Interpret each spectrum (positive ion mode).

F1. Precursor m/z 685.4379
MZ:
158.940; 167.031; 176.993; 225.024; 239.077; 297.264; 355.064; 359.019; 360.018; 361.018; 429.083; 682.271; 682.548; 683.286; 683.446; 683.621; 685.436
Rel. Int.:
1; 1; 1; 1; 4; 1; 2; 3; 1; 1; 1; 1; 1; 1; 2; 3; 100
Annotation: The ion is C42H63NaO4P+. Another ion of the same compound would help confirm this. Retention 532 s.

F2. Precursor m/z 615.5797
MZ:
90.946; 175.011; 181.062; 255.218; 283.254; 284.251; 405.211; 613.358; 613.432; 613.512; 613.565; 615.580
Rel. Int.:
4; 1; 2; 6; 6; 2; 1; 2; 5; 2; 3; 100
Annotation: Tentative composition C38H76N2NaO2+. A better scan would help confirm this. Retention 536 s.

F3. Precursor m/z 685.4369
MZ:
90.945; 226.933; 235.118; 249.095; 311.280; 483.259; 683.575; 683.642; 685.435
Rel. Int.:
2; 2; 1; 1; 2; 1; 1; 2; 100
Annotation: Tentative composition C42H63NaO4P+. Another ion of the same compound would help confirm this. Retention 539 s.

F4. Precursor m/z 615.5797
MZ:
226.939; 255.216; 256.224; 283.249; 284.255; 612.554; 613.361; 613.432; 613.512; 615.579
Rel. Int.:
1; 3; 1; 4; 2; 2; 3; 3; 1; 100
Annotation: Tentative composition C38H76N2NaO2+. A better scan would help confirm this. Retention 539 s.

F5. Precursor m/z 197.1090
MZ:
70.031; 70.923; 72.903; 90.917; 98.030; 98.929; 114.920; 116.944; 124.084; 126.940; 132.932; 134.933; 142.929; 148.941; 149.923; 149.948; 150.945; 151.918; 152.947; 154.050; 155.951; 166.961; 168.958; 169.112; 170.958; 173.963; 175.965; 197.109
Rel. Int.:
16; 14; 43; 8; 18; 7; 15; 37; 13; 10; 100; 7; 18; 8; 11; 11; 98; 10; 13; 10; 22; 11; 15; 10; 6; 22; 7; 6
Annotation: Likely inorganic or metal-containing ion. Retention 567 s.

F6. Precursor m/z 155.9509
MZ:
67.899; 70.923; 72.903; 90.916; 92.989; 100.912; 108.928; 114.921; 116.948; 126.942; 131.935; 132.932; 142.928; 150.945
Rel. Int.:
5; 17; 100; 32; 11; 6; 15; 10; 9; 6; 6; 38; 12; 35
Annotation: Likely inorganic or metal-containing ion. Retention 568 s.

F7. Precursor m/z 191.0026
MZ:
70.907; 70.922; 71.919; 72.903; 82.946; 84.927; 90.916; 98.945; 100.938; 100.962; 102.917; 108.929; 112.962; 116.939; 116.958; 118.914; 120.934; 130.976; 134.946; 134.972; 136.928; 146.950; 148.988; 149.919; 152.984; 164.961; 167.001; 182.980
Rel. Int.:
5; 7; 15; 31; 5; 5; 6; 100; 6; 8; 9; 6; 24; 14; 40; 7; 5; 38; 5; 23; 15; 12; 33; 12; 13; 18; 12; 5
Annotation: Likely inorganic or metal-containing ion. Retention 570 s.

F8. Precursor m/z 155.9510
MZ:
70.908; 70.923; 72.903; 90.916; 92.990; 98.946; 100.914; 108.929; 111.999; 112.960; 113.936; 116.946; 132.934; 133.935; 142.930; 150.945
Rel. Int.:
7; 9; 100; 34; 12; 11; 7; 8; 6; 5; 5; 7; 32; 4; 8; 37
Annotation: Likely inorganic or metal-containing ion. Retention 570 s.

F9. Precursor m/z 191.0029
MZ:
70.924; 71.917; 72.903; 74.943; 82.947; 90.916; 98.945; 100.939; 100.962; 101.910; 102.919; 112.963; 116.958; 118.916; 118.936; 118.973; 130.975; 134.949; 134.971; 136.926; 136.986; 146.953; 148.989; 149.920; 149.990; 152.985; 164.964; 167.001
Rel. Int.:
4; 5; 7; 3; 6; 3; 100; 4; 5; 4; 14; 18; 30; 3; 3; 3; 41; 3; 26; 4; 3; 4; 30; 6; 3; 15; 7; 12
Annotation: Likely inorganic or metal-containing ion. Retention 573 s.

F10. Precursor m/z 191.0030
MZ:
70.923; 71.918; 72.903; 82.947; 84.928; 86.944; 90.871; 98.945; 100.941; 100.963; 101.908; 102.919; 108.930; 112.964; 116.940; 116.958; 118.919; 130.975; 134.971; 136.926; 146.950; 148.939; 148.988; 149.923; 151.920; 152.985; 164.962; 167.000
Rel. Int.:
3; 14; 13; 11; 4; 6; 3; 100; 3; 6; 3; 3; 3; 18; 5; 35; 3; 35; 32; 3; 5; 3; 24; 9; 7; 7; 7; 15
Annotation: Likely inorganic or metal-containing ion. Retention 574 s.

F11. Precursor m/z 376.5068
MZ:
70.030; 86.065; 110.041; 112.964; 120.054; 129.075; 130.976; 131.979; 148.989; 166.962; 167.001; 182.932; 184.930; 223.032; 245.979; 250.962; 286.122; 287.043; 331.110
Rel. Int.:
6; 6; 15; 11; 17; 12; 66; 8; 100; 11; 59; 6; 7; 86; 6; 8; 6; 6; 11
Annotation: Likely inorganic or metal-containing ion. A better scan would help confirm this. Retention 575 s.

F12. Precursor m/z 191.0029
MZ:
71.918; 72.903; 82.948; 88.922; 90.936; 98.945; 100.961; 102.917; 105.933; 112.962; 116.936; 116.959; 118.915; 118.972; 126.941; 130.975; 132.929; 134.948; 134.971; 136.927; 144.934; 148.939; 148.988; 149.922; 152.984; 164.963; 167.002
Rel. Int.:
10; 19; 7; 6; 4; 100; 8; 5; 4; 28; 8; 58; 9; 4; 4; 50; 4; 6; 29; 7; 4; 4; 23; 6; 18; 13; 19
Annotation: Likely inorganic or metal-containing ion. Retention 576 s.

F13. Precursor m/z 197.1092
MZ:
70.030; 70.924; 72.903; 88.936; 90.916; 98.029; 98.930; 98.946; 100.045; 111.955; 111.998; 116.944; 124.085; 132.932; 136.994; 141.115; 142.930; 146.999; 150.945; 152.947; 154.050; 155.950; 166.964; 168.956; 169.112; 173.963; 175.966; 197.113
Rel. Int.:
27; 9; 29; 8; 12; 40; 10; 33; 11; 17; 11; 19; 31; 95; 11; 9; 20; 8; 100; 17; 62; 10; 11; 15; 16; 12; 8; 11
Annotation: Likely inorganic or metal-containing ion. A better scan would help confirm this. Retention 578 s.

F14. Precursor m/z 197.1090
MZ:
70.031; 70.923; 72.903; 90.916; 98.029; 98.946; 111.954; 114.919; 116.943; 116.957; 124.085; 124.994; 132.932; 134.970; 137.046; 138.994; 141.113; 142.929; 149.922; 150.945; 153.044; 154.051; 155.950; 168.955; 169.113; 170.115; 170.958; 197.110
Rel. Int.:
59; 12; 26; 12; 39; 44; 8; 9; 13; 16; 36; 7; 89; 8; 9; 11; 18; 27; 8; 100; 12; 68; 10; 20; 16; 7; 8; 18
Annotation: Likely inorganic or metal-containing ion. A better scan would help confirm this. Retention 580 s.

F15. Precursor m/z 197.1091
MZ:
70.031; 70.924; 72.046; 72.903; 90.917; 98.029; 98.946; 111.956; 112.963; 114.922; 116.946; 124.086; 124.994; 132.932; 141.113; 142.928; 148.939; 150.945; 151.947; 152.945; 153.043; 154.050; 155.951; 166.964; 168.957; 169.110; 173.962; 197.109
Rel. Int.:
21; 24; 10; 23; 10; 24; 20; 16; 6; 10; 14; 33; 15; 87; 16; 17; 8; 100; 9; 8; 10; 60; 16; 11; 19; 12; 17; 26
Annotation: Likely inorganic or metal-containing ion. A better scan would help confirm this. Retention 581 s.

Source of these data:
Source given for the study: Skin microbe isolates
MS platform: impact HD
Setting: human skin isolate
Material: culture extract of skin isolate
Extract: SPE HLB, 100% MeOH elution
Medium: TSB
Title: Human Skin Microbiome Isolates
Keywords: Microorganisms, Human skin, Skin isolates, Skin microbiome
